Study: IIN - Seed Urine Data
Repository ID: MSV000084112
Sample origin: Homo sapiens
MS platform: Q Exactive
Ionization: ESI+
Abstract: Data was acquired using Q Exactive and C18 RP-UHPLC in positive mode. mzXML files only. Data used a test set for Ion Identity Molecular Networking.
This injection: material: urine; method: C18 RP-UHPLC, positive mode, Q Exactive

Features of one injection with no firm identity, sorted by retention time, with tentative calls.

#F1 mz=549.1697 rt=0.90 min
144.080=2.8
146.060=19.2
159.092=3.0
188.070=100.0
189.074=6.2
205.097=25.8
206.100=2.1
No confident match or formula.

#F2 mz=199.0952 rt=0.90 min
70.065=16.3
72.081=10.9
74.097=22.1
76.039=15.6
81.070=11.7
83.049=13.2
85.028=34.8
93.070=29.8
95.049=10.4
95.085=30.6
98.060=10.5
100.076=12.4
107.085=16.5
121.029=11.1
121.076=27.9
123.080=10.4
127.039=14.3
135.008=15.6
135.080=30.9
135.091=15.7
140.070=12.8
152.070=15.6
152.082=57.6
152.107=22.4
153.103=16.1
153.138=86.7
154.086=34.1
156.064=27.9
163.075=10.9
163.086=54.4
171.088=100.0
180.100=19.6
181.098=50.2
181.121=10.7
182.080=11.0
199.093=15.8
Losses from the precursor: 2 H2O to 163.075, CH2O2 + H2O to 135.080. By mass alone: 171.088 C6H11N4O2+, 154.086 C8H12NO2+, 152.082 C7H10N3O+, 135.080 C9H11O+, 85.028 C4H5O2+.

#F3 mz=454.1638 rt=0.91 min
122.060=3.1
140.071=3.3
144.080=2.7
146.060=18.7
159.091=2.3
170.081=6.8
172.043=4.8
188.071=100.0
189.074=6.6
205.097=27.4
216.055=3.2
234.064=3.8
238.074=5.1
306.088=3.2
By mass alone: 170.081 C8H12NO3+. Candidate ion formulas, none certain: C20H28N3O7S+ (score 0.61, explains 98%). The first would be C20H27N3O7S as [M+H]+.

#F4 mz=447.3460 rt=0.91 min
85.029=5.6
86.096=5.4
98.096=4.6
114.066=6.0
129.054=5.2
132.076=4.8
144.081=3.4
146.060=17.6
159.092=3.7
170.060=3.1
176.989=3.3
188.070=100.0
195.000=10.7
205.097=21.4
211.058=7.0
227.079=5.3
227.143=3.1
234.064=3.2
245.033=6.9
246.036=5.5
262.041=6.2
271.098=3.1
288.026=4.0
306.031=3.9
By mass alone: 114.066 C4H8N3O+, 86.096 C5H12N+, 85.029 C4H5O2+.

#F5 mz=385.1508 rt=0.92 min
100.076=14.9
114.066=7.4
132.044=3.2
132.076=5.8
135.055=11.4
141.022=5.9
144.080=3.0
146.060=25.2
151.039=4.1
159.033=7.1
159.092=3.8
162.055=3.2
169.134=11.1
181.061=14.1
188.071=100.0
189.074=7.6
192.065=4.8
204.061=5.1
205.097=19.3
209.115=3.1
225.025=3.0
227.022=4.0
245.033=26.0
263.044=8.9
By mass alone: 169.134 C9H17N2O+, 114.066 C4H8N3O+, 100.076 C5H10NO+.

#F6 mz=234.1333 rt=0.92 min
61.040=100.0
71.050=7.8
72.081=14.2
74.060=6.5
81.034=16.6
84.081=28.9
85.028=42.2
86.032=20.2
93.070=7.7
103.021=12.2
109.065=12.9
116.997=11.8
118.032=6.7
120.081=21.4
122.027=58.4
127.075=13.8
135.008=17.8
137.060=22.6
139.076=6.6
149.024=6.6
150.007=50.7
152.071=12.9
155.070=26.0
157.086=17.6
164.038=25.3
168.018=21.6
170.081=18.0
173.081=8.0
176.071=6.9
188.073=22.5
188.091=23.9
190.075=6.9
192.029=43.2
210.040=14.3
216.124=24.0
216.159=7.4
Losses from the precursor: C2H6O to 188.091, C6H10O5 to 72.081. The ion is C10H20NO5+. This scan alone may not settle the call. Some main peaks are unassigned, so the spectrum may be mixed.

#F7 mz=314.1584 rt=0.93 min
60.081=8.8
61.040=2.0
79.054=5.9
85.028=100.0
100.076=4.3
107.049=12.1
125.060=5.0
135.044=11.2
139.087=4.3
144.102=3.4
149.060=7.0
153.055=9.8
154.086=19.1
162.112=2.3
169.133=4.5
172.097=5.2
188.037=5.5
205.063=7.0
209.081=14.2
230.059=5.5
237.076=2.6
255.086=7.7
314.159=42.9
Assigned ions: 209.081 C11H13O4+, 154.086 C8H12NO2+, 85.028 C4H5O2+. Likely formula C15H23NO6 ([M+H]+, ion C15H24NO6+). Class: Fatty Acyls. (p = 0.91)

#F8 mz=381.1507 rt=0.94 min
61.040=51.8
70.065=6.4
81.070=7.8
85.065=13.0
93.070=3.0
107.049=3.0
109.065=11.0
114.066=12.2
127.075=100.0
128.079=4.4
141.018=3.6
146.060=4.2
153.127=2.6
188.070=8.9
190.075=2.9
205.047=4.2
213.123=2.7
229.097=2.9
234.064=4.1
By mass alone: 127.075 C7H11O2+, 114.066 C4H8N3O+, 109.065 C7H9O+, 85.065 C5H9O+, 81.070 C6H9+. Candidate ion formulas, none certain: C15H21N6O6+ (score 0.09, explains 93%).

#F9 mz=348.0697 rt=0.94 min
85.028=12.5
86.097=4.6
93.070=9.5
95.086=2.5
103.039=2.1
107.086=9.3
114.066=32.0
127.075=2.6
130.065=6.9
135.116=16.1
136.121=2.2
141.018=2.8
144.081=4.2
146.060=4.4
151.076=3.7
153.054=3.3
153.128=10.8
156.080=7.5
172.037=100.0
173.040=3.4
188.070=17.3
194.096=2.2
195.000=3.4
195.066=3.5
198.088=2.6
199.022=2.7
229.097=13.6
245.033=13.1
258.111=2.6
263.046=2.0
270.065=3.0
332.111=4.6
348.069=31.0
Losses from the precursor: C6H8O6 to 172.037. Ion formula probably C14H15NNaO8+. This scan alone may not settle the call. (p = 0.69)

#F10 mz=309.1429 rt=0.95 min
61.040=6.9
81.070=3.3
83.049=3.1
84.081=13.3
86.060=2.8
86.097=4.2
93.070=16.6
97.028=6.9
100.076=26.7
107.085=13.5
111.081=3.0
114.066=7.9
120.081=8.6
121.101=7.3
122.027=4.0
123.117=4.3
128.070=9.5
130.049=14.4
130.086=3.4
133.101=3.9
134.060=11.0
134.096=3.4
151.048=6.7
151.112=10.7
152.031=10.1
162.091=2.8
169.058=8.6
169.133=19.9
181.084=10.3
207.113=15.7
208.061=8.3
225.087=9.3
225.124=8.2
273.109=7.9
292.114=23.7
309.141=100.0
Main product ions: 169.133 C9H17N2O+, 100.076 C5H10NO+, 93.070 C7H9+. Likely formula C13H22N2O5 ([M+Na]+, ion C13H22N2NaO5+). (p = 0.73)

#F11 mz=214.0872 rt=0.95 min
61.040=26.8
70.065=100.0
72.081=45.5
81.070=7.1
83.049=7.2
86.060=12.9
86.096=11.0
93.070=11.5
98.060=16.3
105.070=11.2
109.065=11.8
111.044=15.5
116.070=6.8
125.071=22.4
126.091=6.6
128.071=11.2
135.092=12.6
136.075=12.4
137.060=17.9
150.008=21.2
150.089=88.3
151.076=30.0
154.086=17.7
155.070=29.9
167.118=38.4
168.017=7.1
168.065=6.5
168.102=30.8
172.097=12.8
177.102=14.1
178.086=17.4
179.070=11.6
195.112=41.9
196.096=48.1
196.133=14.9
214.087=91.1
The ion is C8H17NNaO2S+. Another ion of the same compound would help confirm this.

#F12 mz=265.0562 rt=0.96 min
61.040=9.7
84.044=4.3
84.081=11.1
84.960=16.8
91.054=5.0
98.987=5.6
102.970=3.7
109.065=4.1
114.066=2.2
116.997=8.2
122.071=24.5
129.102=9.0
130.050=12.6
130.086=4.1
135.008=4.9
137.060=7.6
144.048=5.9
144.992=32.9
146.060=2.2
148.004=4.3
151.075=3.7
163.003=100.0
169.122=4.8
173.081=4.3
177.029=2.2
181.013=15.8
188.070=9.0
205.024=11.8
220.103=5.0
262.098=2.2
By mass alone: 130.050 C5H8NO3+, 122.071 C6H8N3+.

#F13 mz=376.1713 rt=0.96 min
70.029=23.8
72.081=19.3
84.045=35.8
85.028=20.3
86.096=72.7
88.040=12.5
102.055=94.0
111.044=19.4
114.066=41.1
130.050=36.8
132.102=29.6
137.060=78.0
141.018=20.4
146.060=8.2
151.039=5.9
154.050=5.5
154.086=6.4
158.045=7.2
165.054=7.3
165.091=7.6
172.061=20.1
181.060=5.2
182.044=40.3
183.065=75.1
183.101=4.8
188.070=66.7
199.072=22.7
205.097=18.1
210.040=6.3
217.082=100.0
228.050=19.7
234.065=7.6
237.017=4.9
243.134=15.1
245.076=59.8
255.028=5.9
Main product ions: 217.082 C8H13N2O5+, 102.055 C4H8NO2+. [M+H]+ of C15H25N3O8; a weak lead is Leu-Asp-Glu, CC(C)CC(N)C(=O)NC(CC(=O)O)C(=O)NC(CCC(=O)O)C(=O)O or something close to it. Class: Polypeptides. (p = 0.51)

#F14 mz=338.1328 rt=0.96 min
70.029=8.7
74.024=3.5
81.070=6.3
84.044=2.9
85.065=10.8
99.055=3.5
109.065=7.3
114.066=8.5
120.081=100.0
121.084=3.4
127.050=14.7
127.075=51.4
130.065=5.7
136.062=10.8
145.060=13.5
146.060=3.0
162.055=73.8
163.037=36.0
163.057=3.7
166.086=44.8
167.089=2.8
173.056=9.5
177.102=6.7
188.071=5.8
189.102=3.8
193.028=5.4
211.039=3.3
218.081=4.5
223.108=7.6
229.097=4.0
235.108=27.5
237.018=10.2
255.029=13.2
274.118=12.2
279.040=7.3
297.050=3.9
Losses from the precursor: CH2O2 + H2O to 274.118. Fragments: 166.086 C9H12NO2+, 162.055 C9H8NO2+, 127.075 C7H11O2+, 120.081 C8H10N+. [M+H]+ of C15H19N3O6; a weak lead is Asp-Gly-Phe, NC(CC(=O)O)C(=O)NCC(=O)NC(Cc1ccccc1)C(=O)O or something close to it. (p = 0.51).
Possible structures for C15H19N3O6 [M+H]+ (probability): Asp-Gly-Phe, NC(CC(=O)O)C(=O)NCC(=O)NC(Cc1ccccc1)C(=O)O (22%); other (78%)

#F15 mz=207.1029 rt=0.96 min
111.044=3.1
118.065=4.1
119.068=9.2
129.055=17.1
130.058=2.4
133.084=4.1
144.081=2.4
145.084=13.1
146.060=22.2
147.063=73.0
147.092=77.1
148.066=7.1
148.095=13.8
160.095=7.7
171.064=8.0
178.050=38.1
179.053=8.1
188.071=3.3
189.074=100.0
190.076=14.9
By mass alone: 129.055 C6H9O3+.

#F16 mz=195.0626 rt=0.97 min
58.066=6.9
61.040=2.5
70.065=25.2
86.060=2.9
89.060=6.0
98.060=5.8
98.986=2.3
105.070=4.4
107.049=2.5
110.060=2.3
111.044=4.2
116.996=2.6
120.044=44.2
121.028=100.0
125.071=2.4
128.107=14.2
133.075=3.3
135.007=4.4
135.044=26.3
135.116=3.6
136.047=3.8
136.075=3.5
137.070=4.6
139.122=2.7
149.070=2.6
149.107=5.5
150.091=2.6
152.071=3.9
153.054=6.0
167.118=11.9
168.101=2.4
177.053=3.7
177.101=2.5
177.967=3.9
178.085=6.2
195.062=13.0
By mass alone: 89.060 C4H9O2+, 58.066 C3H8N+.
